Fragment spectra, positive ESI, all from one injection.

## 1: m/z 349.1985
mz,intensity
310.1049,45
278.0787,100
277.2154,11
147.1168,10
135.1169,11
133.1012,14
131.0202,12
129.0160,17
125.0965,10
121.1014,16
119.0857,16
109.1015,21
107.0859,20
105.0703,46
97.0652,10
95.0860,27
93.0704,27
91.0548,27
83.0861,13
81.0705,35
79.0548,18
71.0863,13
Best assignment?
Ion C18H30NaO5+, likely [M+Na]+ of C18H30O5; structure open. Class: Prenol lipids. This scan alone may not settle the call. Estimated probability 0.92. Eluted at 10.8 min.
Peak formulas, by exact mass: 277.2154 C16H30NaO2+; 147.1168 C11H15+; 135.1169 C10H15+; 133.1012 C10H13+; 129.0160 C3H6NaO4+; 125.0965 C8H13O+; 121.1014 C9H13+; 119.0857 C9H11+; 109.1015 C8H13+; 107.0859 C8H11+; 105.0703 C8H9+; 97.0652 C6H9O+; 95.0860 C7H11+; 93.0704 C7H9+; 91.0548 C7H7+; 83.0861 C6H11+; 81.0705 C6H9+; 79.0548 C6H7+; 71.0863 C5H11+

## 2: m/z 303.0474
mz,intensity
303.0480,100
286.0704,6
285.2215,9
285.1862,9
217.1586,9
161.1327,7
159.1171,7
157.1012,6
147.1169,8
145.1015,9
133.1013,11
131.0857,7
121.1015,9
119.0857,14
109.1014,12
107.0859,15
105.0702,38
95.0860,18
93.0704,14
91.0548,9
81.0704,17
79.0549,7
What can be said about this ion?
Composition C13H12NaO7+; not identified further. This ion alone may not settle the call. Eluted at 10.8 min.

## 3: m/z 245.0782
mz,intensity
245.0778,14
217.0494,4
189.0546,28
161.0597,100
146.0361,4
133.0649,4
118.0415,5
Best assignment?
[M+Na]+ of C12H14O4; a weak lead is Diethyl phthalate, CCOC(=O)c1ccccc1C(=O)OCC or something close to it. This ion alone may not settle the call. Estimated probability 0.53. Eluted at 10.9 min.
Peak formulas, by exact mass: 245.0778 C12H14NaO4+ (precursor); 189.0546 C11H9O3+; 161.0597 C10H9O2+

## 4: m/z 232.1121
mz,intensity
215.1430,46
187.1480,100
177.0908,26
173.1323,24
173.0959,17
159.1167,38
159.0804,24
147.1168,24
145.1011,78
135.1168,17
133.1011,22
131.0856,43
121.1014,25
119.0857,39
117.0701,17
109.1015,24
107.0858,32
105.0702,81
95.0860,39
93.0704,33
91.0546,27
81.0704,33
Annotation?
Small ions: 109.1015 C8H13+, 107.0858 C8H11+, 95.0860 C7H11+, 93.0704 C7H9+, 91.0546 C7H7+, 81.0704 C6H9+. No formula scored well. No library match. Eluted at 11.0 min.

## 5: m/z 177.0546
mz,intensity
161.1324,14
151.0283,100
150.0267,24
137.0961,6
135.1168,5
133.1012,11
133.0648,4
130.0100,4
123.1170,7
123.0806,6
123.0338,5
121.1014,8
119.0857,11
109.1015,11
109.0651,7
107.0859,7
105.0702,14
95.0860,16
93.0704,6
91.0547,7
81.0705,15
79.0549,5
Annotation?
Ion formula probably C10H9O3+. Much of the strong signal is not assigned to this ion. Eluted at 10.8 min.

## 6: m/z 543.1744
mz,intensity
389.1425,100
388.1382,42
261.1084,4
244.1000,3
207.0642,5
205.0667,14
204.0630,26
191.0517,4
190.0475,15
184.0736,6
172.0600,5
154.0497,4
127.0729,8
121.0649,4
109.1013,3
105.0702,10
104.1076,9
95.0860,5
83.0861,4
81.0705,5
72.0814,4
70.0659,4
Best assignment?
Small ions: 105.0702 C8H9+, 104.1076 C5H14NO+, 95.0860 C7H11+, 81.0705 C6H9+. No formula scored well. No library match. Eluted at 10.9 min.

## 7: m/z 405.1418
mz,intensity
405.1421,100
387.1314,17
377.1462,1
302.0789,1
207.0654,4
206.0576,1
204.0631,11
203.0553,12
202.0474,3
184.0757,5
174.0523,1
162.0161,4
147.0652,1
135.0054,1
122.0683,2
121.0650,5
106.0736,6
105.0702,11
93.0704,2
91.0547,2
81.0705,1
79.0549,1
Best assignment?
Mass differences fit H2O to 387.1314. Ranked ion formulas (unconfirmed): C21H22N2NaO5+ (score 0.77, explains 97%). The first would be C21H22N2O5 as [M+Na]+. If C21H22N2NaO5+: main product ions: 387.1314 C21H20N2NaO4+, 302.0789 C17H13NNaO3+, 207.0654 C11H11O4+, 206.0576 C12H9NNaO+, 204.0631 C9H11NNaO3+, 202.0474 C9H9NNaO3+, 184.0757 C12H10NO+, 162.0161 C6H5NNaO3+, 147.0652 C6H11O4+, 135.0054 C5H4NaO3+, 121.0650 C8H9O+, 105.0702 C8H9+, 93.0704 C7H9+, 91.0547 C7H7+, 81.0705 C6H9+, 79.0549 C6H7+. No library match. Eluted at 10.8 min.

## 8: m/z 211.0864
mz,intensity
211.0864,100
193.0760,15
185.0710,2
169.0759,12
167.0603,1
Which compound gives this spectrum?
[M+H]+ of C13H10N2O, probably 1-acetyl beta carboline, CC(=O)c1nccc2c1[nH]c1ccccc12. Estimated probability 0.74. Eluted at 10.9 min.
Peak formulas, by exact mass: 211.0864 C13H11N2O+ (precursor); 193.0760 C13H9N2+; 185.0710 C11H9N2O+; 169.0759 C11H9N2+; 167.0603 C11H7N2+
Possible structures for C13H10N2O [M+H]+ (probability): 1-acetyl beta carboline, CC(=O)c1nccc2c1[nH]c1ccccc12 (74%); 1-(9H-pyrido[3,4-b]indol-4-yl)ethanone, CC(=O)c1cncc2[nH]c3ccccc3c12 (5%); not listed (21%)

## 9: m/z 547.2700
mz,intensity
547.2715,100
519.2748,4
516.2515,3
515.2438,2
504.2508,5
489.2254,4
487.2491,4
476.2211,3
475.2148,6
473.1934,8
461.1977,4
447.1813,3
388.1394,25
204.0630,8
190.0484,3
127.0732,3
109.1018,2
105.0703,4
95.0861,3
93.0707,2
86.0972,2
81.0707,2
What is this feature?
Mass differences fit C2H4O2 to 487.2491. Small ions: 109.1018 C8H13+, 105.0703 C8H9+, 95.0861 C7H11+. No formula scored well. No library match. Eluted at 10.9 min.

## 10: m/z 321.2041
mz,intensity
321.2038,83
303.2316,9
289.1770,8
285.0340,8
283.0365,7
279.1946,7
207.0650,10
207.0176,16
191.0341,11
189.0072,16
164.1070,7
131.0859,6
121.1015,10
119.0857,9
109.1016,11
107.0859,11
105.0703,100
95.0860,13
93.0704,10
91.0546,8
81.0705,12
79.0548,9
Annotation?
Small ions: 121.1015 C9H13+, 119.0857 C9H11+, 109.1016 C8H13+, 107.0859 C8H11+, 105.0703 C8H9+, 95.0860 C7H11+, 93.0704 C7H9+, 91.0546 C7H7+, 81.0705 C6H9+, 79.0548 C6H7+. No formula scored well. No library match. Eluted at 10.8 min.

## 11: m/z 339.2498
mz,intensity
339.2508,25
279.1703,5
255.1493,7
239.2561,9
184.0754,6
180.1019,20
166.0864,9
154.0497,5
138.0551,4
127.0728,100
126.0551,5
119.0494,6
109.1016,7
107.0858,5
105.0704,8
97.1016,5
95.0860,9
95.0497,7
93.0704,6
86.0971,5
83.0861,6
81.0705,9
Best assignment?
Small ions: 109.1016 C8H13+, 107.0858 C8H11+, 105.0704 C8H9+, 95.0860 C7H11+, 95.0497 C6H7O+, 93.0704 C7H9+, 83.0861 C6H11+, 81.0705 C6H9+. No formula scored well. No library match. Eluted at 10.9 min.

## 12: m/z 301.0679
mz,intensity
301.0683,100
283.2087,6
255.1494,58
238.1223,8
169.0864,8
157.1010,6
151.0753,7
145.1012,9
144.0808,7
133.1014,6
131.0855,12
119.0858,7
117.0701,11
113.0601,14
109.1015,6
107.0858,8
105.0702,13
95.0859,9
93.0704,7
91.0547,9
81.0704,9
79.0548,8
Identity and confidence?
Ion C14H14NaO6+, likely [M+Na]+ of C14H14O6; structure open. This scan alone may not settle the call. Estimated probability 0.82. Eluted at 10.9 min.
Peak formulas, by exact mass: 301.0683 C14H14NaO6+ (precursor); 151.0753 C9H11O2+; 145.1012 C11H13+; 133.1014 C10H13+; 131.0855 C10H11+; 119.0858 C9H11+; 117.0701 C9H9+; 113.0601 C6H9O2+; 107.0858 C8H11+; 105.0702 C8H9+; 95.0859 C7H11+; 93.0704 C7H9+; 91.0547 C7H7+; 81.0704 C6H9+; 79.0548 C6H7+

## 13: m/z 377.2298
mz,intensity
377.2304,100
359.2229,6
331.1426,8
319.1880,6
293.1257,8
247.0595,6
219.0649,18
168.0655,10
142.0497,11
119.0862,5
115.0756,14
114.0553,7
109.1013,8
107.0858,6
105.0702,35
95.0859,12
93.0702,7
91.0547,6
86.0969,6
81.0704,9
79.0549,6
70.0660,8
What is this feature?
Small ions: 142.0497 C6H8NO3+, 119.0862 C9H11+, 115.0756 C6H11O2+, 114.0553 C5H8NO2+, 109.1013 C8H13+, 107.0858 C8H11+, 105.0702 C8H9+, 95.0859 C7H11+, 93.0702 C7H9+, 91.0547 C7H7+, 86.0969 C5H12N+, 81.0704 C6H9+, 79.0549 C6H7+. No formula scored well. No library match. Eluted at 11.0 min.

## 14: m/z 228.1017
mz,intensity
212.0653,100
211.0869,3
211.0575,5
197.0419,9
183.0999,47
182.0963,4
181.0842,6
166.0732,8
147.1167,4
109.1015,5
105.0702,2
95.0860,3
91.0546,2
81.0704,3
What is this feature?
Composition C14H14NO2+; not identified further. This scan alone may not settle the call. Much of the strong signal is not assigned to this ion. Eluted at 10.8 min.

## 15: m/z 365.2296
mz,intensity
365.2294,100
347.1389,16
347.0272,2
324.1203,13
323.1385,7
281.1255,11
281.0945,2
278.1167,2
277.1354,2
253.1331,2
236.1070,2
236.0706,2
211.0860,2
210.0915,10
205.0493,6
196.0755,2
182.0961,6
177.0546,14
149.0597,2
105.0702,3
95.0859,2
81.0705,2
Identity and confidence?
Small ions: 105.0702 C8H9+, 95.0859 C7H11+, 81.0705 C6H9+. No formula scored well. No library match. Eluted at 10.9 min.

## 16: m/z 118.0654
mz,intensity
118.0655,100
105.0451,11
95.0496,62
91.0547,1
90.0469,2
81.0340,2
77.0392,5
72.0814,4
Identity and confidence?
Ion formula probably C8H8N+. Eluted at 10.8 min.

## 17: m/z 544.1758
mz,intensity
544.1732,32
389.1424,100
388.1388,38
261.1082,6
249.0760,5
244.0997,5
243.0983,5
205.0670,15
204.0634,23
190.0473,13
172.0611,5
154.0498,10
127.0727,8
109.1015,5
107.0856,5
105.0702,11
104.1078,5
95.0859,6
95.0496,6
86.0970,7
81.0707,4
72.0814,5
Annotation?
Small ions: 172.0611 C7H10NO4+, 154.0498 C7H8NO3+, 109.1015 C8H13+, 105.0702 C8H9+, 95.0859 C7H11+, 95.0496 C6H7O+, 86.0970 C5H12N+. No formula scored well. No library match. Eluted at 10.9 min.

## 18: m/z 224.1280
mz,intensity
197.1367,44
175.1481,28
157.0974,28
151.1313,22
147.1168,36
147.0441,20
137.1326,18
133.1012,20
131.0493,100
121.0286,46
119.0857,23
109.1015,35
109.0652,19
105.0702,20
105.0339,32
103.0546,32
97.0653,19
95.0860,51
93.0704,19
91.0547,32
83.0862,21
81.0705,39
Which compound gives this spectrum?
Ion C12H18NO3+, likely [M+NH4]+ of C12H14O3; structure open. Estimated probability 0.85. Eluted at 10.8 min.
Peak formulas, by exact mass: 147.1168 C11H15+; 147.0441 C9H7O2+; 137.1326 C10H17+; 133.1012 C10H13+; 131.0493 C9H7O+; 121.0286 C7H5O2+; 119.0857 C9H11+; 109.1015 C8H13+; 109.0652 C7H9O+; 105.0702 C8H9+; 105.0339 C7H5O+; 103.0546 C8H7+; 97.0653 C6H9O+; 95.0860 C7H11+; 93.0704 C7H9+; 91.0547 C7H7+; 83.0862 C6H11+; 81.0705 C6H9+

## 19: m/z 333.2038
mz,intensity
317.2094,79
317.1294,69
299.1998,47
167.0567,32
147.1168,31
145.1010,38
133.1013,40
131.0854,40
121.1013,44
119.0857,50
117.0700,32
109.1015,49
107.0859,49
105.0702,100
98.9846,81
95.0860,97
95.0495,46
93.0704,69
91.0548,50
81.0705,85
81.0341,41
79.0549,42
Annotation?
Ion formula probably C18H30NaO4+. This ion alone may not settle the call. Estimated probability 0.88. Eluted at 10.9 min.
Peak formulas, by exact mass: 147.1168 C11H15+; 145.1010 C11H13+; 133.1013 C10H13+; 131.0854 C10H11+; 121.1013 C9H13+; 119.0857 C9H11+; 117.0700 C9H9+; 109.1015 C8H13+; 107.0859 C8H11+; 105.0702 C8H9+; 95.0860 C7H11+; 95.0495 C6H7O+; 93.0704 C7H9+; 91.0548 C7H7+; 81.0705 C6H9+; 81.0341 C5H5O+; 79.0549 C6H7+

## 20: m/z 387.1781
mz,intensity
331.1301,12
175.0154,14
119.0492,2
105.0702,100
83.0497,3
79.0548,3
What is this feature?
Ion formula probably C22H27O6+. Estimated probability 0.64. Eluted at 11.0 min.
Peak formulas, by exact mass: 105.0702 C8H9+
Possible structures for C22H26O6 [M+H]+ (probability): Cc1ccc(C2OC3COC(c4ccc(C)cc4)OC3C(C(O)CO)O2)cc1 (49%); not listed (51%)

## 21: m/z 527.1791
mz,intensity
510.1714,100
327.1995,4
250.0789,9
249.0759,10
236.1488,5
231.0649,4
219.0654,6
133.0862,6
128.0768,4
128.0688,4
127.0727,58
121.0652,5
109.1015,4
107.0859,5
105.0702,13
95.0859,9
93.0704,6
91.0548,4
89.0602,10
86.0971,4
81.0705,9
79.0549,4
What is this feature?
Ion formula probably C28H28N2NaO7+. This ion alone may not settle the call. Eluted at 11.0 min.

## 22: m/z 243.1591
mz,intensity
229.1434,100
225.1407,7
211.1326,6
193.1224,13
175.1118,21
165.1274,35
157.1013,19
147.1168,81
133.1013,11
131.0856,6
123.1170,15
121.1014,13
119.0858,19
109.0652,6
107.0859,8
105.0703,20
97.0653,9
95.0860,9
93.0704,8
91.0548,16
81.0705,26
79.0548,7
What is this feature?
A weak lead: FA 12:2;O2 methyl ester, C13H22O4, [M+H]+. Estimated probability 0.54. Eluted at 10.8 min.
Peak formulas, by exact mass: 229.1434 C12H21O4+; 211.1326 C12H19O3+; 193.1224 C12H17O2+; 175.1118 C12H15O+; 165.1274 C11H17O+; 157.1013 C12H13+; 147.1168 C11H15+; 133.1013 C10H13+; 131.0856 C10H11+; 123.1170 C9H15+; 121.1014 C9H13+; 119.0858 C9H11+; 109.0652 C7H9O+; 107.0859 C8H11+; 105.0703 C8H9+; 97.0653 C6H9O+; 95.0860 C7H11+; 93.0704 C7H9+; 91.0548 C7H7+; 81.0705 C6H9+; 79.0548 C6H7+

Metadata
Species named by the depositors: Streptomyces
Mass spectrometer: Q Exactive
Extract: methanol
Data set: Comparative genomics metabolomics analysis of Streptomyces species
